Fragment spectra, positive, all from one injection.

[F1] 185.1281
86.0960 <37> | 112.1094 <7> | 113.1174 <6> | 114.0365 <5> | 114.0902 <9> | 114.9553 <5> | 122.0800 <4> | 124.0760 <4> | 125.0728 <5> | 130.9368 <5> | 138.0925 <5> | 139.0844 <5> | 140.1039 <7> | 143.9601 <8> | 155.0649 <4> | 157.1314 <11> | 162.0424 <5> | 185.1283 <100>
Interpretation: C9H17N2O2+; most likely C9H16N2O2 as [M+H]+. No structure assigned. Observed at 114 s.

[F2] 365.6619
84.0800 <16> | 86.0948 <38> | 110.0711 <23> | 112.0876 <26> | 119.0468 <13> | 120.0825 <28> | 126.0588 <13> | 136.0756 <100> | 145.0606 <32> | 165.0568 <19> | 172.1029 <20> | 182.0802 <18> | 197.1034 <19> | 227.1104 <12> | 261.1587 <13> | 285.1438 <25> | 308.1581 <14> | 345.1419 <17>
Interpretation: By mass alone: 136.0756 C8H10NO+, 86.0948 C5H12N+, 84.0800 C5H10N+. Possible markers: 136.0756 (tyrosine immonium), 86.0948 (leucine or isoleucine immonium), 84.0800 (lysine or pipecolate immonium). Formula: undetermined. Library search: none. Observed at 115 s.

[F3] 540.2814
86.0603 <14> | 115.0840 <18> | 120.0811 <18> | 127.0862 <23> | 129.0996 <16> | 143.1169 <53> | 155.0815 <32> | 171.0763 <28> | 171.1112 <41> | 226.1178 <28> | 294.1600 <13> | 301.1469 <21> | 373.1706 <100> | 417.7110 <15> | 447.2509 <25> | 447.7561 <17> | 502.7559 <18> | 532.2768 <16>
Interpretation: By mass alone: 86.0603 C4H8NO+. Formula: undetermined. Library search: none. Observed at 115 s.

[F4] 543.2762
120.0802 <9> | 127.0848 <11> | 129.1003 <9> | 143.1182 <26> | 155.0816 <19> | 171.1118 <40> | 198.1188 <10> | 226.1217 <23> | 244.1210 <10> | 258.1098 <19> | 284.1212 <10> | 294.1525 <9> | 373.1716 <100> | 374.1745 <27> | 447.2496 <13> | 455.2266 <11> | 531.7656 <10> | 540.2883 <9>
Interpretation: C23H39N6O9+; most likely C23H38N6O9 as [M+H]+. No structure assigned. This scan alone may not settle the call. Observed at 116 s.
Fragment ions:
- 455.2266 = C21H33N3O8+•
- 226.1217 = C15H16NO+
- 171.1118 = C8H15N2O2+
- 155.0816 = C7H11N2O2+
- 143.1182 = C7H15N2O+
Candidates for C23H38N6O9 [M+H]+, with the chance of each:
- CCC(C)C(NC(=O)CN)C(=O)N1CCCC1C(=O)NC(CCC(N)=O)C(=O)NC(CCC(=O)O)C(=O)O (in silico) (11%)
- CC(C)CC(NC(=O)CN)C(=O)N1CCCC1C(=O)NC(CCC(N)=O)C(=O)NC(CCC(=O)O)C(=O)O (in silico) (9%)
- other (80%)

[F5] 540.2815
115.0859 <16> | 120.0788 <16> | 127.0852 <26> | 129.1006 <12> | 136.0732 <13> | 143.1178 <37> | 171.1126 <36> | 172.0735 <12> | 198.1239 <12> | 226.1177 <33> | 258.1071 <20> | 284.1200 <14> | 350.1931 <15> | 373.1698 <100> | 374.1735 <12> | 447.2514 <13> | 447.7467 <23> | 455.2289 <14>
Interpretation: By mass alone: 143.1178 C7H15N2O+, 115.0859 C5H11N2O+. Formula: undetermined. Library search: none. Observed at 116 s.

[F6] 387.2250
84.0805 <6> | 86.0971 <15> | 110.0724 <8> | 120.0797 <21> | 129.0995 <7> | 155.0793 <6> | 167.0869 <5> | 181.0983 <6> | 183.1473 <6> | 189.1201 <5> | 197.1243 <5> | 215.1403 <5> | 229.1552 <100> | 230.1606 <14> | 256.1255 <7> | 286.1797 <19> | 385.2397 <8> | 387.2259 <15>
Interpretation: C17H31N4O6+; most likely C17H30N4O6 as [M+H]+. No structure assigned. Class: Polypeptides. This scan alone may not settle the call. Observed at 116 s.
Fragment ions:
- 387.2259 = precursor
- 229.1552 = C11H21N2O3+
- 215.1403 = C15H19O+
- 197.1243 = C5H17N4O4+
- 183.1473 = C10H19N2O+
- 86.0971 = C5H12N+
- 84.0805 = C5H10N+

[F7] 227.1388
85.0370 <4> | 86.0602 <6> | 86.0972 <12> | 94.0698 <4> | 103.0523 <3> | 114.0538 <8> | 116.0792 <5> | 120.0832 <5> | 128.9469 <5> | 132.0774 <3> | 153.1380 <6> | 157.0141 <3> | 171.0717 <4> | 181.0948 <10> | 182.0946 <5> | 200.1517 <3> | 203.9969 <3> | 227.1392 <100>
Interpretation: C11H19N2O3+; most likely C11H18N2O3 as [M+H]+. No structure assigned. Observed at 117 s.

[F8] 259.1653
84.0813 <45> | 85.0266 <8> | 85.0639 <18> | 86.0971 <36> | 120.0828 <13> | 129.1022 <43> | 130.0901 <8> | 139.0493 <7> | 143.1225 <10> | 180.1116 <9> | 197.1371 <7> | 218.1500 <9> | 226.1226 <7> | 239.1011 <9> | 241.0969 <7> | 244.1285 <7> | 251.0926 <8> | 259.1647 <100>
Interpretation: C12H23N2O4+; most likely C12H22N2O4 as [M+H]+. No structure assigned. Class: Carboxylic acids and derivatives. Observed at 117 s.
Fragment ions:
- 259.1647 = precursor
- 139.0493 = C6H7N2O2+
- 86.0971 = C5H12N+
- 85.0639 = C5H9O+
- 84.0813 = C5H10N+

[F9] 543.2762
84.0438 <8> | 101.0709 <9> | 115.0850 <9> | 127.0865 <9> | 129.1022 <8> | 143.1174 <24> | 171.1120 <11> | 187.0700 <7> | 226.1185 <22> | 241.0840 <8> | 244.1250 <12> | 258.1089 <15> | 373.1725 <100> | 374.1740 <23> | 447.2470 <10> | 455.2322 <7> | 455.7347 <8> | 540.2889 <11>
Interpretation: C23H39N6O9+; most likely C23H38N6O9 as [M+H]+. No structure assigned. This scan alone may not settle the call. Observed at 118 s.
Fragment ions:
- 244.1250 = C5H18N5O6+
- 241.0840 = C15H13O3+
- 226.1185 = C10H16N3O3+
- 187.0700 = C7H11N2O4+
- 171.1120 = C8H15N2O2+
- 143.1174 = C7H15N2O+
- 127.0865 = C6H11N2O+
- 101.0709 = C4H9N2O+
- 84.0438 = C4H6NO+

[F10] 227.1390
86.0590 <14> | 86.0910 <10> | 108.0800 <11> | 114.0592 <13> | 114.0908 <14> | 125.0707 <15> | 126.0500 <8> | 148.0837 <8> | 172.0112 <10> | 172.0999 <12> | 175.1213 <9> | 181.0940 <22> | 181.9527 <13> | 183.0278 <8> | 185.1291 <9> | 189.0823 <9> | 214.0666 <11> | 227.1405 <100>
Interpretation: By mass alone: 108.0800 C7H10N+, 86.0590 C4H8NO+. Formula: undetermined. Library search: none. Observed at 118 s.

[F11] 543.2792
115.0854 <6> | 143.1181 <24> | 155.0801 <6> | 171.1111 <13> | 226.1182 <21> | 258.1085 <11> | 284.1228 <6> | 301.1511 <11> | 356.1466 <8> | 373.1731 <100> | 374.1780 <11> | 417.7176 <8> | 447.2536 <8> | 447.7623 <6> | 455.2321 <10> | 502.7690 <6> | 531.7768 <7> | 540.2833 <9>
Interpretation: C23H39N6O9+; most likely C23H38N6O9 as [M+H]+. No structure assigned. This scan alone may not settle the call. Observed at 119 s.
Fragment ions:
- 373.1731 = C20H25N2O5+
- 356.1466 = C20H22NO5+
- 284.1228 = C12H18N3O5+
- 226.1182 = C10H16N3O3+
- 171.1111 = C8H15N2O2+
- 155.0801 = C7H11N2O2+
- 143.1181 = C7H15N2O+
- 115.0854 = C5H11N2O+

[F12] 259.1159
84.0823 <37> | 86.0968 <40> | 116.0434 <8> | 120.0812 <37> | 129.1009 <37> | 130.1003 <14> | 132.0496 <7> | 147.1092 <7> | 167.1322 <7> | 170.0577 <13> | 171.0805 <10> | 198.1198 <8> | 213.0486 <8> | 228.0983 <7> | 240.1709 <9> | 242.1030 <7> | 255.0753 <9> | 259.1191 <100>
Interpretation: By mass alone: 86.0968 C5H12N+. Possible markers: 86.0968 (leucine or isoleucine immonium). Formula: undetermined. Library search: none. Observed at 119 s.

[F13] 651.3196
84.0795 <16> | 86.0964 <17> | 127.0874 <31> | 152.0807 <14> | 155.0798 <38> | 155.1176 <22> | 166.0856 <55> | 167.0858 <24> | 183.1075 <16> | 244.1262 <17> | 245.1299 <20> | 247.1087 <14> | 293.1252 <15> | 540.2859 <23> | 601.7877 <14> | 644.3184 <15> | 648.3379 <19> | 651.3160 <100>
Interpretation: By mass alone: 86.0964 C5H12N+, 84.0795 C5H10N+. Possible markers: 86.0964 (leucine or isoleucine immonium), 84.0795 (lysine or pipecolate immonium). Formula: undetermined. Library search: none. Observed at 122 s.

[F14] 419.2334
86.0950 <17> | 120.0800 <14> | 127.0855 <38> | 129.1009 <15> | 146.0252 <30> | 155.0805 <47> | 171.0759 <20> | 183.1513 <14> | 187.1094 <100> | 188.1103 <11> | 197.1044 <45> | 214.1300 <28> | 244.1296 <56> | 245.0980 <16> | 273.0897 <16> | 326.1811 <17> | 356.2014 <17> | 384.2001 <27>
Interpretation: By mass alone: 86.0950 C5H12N+. Possible markers: 86.0950 (leucine or isoleucine immonium). Formula: undetermined. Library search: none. Observed at 124 s.

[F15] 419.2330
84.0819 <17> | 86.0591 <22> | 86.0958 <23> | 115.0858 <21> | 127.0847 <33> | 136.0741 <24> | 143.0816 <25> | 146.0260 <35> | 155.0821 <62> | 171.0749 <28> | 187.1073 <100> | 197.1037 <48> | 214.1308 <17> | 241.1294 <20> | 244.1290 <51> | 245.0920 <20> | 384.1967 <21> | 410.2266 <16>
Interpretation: By mass alone: 115.0858 C5H11N2O+, 86.0958 C5H12N+, 86.0591 C4H8NO+. Possible markers: 86.0958 (leucine or isoleucine immonium). Formula: undetermined. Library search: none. Observed at 124 s.

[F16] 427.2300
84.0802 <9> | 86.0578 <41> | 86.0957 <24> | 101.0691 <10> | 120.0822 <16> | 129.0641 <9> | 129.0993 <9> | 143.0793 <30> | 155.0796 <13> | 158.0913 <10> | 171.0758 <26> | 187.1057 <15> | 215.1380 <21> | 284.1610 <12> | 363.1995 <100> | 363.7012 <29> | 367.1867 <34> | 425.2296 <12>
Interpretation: By mass alone: 86.0957 C5H12N+, 84.0802 C5H10N+. Possible markers: 86.0957 (leucine or isoleucine immonium). Formula: undetermined. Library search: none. Observed at 124 s.

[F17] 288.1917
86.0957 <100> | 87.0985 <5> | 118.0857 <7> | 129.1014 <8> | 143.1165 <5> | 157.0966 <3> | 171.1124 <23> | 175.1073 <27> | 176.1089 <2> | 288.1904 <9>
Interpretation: [M+H]+ of C13H25N3O4; a weak lead is Ile-Gly-Val, CCC(C)C(N)C(=O)NCC(=O)NC(C(=O)O)C(C)C or something close to it. Class: Polypeptides. Observed at 125 s.
Fragment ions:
- 288.1904 = precursor
- 175.1073 = C7H15N2O3+
- 171.1124 = C8H15N2O2+
- 143.1165 = C7H15N2O+
- 118.0857 = C5H12NO2+
- 86.0957 = C5H12N+
Candidates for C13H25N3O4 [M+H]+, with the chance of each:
- Ile-Gly-Val, CCC(C)C(N)C(=O)NCC(=O)NC(C(=O)O)C(C)C (56%)
- Leu-Gly-Val, CC(C)CC(N)C(=O)NCC(=O)NC(C(=O)O)C(C)C (6%)
- other (38%)

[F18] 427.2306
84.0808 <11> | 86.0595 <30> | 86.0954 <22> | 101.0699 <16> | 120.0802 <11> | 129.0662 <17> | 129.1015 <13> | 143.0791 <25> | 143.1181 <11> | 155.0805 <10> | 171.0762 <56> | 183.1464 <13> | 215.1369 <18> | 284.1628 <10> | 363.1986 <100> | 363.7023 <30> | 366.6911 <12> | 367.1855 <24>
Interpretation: By mass alone: 143.1181 C7H15N2O+, 101.0699 C4H9N2O+, 86.0954 C5H12N+, 86.0595 C4H8NO+, 84.0808 C5H10N+. Possible markers: 86.0954 (leucine or isoleucine immonium). Formula: undetermined. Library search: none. Observed at 125 s.

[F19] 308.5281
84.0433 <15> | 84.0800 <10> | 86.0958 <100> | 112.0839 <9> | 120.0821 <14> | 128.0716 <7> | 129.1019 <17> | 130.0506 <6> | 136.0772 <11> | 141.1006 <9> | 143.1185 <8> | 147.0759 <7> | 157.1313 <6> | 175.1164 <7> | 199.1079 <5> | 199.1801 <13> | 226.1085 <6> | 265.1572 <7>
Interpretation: By mass alone: 86.0958 C5H12N+, 84.0800 C5H10N+. Possible markers: 86.0958 (leucine or isoleucine immonium). Formula: undetermined. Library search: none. Observed at 126 s.

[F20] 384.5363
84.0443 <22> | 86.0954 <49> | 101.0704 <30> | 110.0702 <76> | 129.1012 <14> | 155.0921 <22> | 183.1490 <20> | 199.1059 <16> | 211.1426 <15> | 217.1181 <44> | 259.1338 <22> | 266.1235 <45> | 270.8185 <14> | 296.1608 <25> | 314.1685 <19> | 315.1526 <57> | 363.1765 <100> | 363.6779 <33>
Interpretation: By mass alone: 101.0704 C4H9N2O+, 86.0954 C5H12N+, 84.0443 C4H6NO+. Possible markers: 86.0954 (leucine or isoleucine immonium), 84.0443 (glutamate or glutamine fragment). Formula: undetermined. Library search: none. Observed at 129 s.

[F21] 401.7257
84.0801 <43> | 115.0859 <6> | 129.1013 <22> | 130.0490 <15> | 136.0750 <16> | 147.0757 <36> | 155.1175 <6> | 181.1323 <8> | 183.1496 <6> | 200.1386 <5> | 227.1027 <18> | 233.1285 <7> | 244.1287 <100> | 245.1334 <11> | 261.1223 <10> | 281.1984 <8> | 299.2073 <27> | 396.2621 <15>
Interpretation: By mass alone: 130.0490 C5H8NO3+, 115.0859 C5H11N2O+, 84.0801 C5H10N+. Possible markers: 84.0801 (lysine or pipecolate immonium). Formula: undetermined. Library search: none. Observed at 130 s.

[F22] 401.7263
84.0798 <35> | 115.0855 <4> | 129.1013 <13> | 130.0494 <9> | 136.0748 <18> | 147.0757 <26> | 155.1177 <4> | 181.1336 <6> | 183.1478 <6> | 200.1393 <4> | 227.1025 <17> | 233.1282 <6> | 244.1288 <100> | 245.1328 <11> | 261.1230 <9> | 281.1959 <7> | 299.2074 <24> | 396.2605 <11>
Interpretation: By mass alone: 130.0494 C5H8NO3+, 84.0798 C5H10N+. Possible markers: 84.0798 (lysine or pipecolate immonium). Formula: undetermined. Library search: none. Observed at 131 s.

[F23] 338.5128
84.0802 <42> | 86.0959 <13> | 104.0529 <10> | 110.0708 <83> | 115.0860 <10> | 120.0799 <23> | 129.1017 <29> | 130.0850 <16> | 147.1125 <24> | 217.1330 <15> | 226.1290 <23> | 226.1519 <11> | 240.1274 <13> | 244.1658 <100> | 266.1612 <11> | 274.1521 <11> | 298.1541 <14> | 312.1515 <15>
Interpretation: By mass alone: 115.0860 C5H11N2O+, 86.0959 C5H12N+, 84.0802 C5H10N+. Possible markers: 84.0802 (lysine or pipecolate immonium). Formula: undetermined. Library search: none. Observed at 131 s.

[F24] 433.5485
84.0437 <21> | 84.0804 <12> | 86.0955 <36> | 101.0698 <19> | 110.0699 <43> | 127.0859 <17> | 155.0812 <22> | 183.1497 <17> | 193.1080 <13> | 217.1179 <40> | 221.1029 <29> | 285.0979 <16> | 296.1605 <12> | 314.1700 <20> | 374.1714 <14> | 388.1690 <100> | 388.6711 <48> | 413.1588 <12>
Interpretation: By mass alone: 101.0698 C4H9N2O+, 86.0955 C5H12N+, 84.0804 C5H10N+, 84.0437 C4H6NO+. Possible markers: 86.0955 (leucine or isoleucine immonium), 84.0437 (glutamate or glutamine fragment). Formula: undetermined. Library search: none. Observed at 131 s.

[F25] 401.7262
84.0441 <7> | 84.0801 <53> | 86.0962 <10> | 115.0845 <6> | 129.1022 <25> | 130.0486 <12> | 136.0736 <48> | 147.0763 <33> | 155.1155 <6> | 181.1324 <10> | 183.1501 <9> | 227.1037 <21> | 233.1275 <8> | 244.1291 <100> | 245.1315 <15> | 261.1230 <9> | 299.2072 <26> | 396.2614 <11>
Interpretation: By mass alone: 86.0962 C5H12N+, 84.0801 C5H10N+, 84.0441 C4H6NO+. Possible markers: 84.0801 (lysine or pipecolate immonium). Formula: undetermined. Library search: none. Observed at 132 s.

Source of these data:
Organism listed for the study: Homo sapiens
Instrument: maXis
This injection: extract: SPE, 100% methanol elution; medium: reinforced clostridial medium; material: culture supernatant; method: C18 reverse phase, positive ESI, maXis Impact HD; strain: Campylobacter coli JV20; setting: aerobic
Dataset: HMP cultures full set
MassIVE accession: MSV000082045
